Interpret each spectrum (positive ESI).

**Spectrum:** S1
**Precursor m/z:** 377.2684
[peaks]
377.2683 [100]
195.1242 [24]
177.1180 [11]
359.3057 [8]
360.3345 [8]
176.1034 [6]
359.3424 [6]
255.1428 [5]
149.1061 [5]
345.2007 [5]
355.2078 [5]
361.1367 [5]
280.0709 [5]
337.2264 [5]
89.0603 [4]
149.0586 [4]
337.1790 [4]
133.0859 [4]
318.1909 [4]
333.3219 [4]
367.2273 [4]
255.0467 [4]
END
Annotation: Ion formula probably C23H37O4+. A better scan would help confirm this. It comes off at 406 s.

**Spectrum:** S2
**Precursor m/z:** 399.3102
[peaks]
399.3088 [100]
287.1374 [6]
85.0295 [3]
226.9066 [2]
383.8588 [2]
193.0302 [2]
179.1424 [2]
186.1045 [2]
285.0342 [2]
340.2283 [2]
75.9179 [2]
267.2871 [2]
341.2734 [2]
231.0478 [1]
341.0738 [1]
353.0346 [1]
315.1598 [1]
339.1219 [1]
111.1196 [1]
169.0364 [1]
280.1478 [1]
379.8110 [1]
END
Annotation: Ion formula probably C21H44NaO5+. Another ion of the same compound would help confirm this. It comes off at 407 s.

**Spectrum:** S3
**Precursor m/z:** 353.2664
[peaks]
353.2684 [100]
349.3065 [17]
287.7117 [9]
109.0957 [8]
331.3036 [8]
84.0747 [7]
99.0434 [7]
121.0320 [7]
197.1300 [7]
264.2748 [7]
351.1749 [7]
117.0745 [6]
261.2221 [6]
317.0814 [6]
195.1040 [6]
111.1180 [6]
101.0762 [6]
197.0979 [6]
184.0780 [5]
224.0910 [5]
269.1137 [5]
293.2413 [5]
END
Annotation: Ion formula C19H38NaO4+; adduct and structure open. Another ion of the same compound would help confirm this. It comes off at 417 s.

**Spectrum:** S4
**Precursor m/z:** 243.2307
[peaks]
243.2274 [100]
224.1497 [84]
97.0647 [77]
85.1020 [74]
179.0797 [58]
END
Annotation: Ion formula probably C15H31O2+. A better scan would help confirm this. It comes off at 423 s.
Ranked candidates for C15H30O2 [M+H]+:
Tridecyl acetate, CCCCCCCCCCCCCOC(C)=O, p=0.12
tridecan-7-yl acetate, CCCCCCC(CCCCCC)OC(C)=O, p=0.03
not listed, p=0.85
Peak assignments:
97.0647 = C6H9O+
85.1020 = C6H13+

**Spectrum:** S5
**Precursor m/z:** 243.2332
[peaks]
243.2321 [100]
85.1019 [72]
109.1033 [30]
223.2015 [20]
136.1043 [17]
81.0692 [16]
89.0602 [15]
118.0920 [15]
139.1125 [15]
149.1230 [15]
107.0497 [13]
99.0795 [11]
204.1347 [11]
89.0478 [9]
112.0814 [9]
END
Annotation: Ion formula C15H31O2+; adduct and structure open. A better scan would help confirm this. It comes off at 423 s.

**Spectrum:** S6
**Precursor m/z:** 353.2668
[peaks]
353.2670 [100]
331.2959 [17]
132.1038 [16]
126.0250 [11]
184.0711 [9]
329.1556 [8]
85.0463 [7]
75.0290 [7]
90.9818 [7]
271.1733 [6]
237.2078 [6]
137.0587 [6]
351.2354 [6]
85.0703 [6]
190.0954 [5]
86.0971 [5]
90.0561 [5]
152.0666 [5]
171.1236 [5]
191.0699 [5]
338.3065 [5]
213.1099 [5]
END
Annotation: Low-mass fragments fit 171.1236 C7H15N4O+, 86.0971 C5H12N+. It comes off at 424 s.

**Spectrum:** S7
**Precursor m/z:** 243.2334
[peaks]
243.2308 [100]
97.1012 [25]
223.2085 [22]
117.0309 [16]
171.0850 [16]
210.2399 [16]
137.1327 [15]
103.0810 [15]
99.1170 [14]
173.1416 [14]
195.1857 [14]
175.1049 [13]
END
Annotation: Ion formula C15H31O2+; adduct and structure open. A better scan would help confirm this. It comes off at 425 s.

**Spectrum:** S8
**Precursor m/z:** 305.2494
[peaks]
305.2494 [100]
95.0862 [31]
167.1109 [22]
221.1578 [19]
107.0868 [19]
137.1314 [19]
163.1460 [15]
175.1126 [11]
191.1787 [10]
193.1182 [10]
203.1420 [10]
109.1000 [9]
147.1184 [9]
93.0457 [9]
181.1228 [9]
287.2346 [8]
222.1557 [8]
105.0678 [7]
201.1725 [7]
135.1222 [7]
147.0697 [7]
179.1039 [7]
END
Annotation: Ion formula C20H33O2+; adduct and structure open. It comes off at 426 s.

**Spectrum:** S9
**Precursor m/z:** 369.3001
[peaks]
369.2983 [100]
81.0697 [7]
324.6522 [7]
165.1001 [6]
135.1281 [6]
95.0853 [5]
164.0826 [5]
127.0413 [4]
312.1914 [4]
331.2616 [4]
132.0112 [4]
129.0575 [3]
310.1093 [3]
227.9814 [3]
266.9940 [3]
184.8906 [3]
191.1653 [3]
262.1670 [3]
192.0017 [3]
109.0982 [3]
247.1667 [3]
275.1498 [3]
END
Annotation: Ion formula probably C22H41O4+. It comes off at 427 s.

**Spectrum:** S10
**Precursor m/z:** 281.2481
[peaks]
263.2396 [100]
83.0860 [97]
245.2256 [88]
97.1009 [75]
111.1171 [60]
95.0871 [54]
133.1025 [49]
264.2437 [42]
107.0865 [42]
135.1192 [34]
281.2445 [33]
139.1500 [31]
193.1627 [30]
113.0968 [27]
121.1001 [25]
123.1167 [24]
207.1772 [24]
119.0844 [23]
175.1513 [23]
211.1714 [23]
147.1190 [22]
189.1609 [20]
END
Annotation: Ion formula C18H33O2+; adduct and structure open. A better scan would help confirm this. It comes off at 430 s.

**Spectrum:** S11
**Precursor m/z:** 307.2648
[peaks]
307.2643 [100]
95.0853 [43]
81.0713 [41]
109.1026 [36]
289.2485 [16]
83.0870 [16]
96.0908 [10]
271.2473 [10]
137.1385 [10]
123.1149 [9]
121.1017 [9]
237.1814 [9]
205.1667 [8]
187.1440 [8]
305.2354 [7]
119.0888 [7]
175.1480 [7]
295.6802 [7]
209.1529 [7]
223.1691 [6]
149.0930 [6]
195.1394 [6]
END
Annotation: Ion formula C20H35O2+; adduct and structure open. It comes off at 442 s.

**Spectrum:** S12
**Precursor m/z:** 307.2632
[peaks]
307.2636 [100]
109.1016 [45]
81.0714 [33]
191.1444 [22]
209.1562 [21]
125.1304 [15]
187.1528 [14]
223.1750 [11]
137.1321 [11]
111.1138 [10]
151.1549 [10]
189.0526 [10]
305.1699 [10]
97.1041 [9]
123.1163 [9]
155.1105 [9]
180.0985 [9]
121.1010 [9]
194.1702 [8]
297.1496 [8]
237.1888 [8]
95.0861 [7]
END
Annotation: Ion formula C20H35O2+; adduct and structure open. It comes off at 443 s.

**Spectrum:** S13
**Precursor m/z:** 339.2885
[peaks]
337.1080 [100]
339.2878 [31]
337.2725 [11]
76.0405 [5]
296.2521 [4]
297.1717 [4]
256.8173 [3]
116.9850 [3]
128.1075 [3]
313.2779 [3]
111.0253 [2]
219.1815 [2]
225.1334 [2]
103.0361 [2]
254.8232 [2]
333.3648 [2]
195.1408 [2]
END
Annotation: Ion formula probably C21H39O3+. A better scan would help confirm this. Some main peaks are unassigned, so the spectrum may be mixed. It comes off at 444 s.

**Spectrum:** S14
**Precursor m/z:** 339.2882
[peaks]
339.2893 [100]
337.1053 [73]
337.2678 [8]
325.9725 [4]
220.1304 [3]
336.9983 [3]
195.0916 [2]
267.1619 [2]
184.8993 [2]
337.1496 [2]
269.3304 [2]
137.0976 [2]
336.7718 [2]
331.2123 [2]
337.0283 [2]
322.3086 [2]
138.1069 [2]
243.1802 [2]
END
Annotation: Ion formula probably C21H39O3+. A better scan would help confirm this. It comes off at 444 s.

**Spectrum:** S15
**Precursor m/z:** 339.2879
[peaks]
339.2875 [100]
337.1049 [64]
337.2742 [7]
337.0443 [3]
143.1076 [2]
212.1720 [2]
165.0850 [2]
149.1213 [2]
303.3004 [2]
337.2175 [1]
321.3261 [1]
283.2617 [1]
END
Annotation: Ion formula probably C21H39O3+. A better scan would help confirm this. It comes off at 445 s.

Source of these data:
Source: Homo sapiens
Mass spectrometer: impact
Preparation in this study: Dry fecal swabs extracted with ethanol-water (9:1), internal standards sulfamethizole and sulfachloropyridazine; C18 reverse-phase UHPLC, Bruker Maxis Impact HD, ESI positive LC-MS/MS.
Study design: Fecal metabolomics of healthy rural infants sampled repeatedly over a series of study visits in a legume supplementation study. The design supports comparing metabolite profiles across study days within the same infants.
Clinical group: healthy
Material: feces
Extract: ethanol-water (9:1)
Time: day 6
Method: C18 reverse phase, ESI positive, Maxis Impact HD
Data set: Malawi Legume Study
Accession: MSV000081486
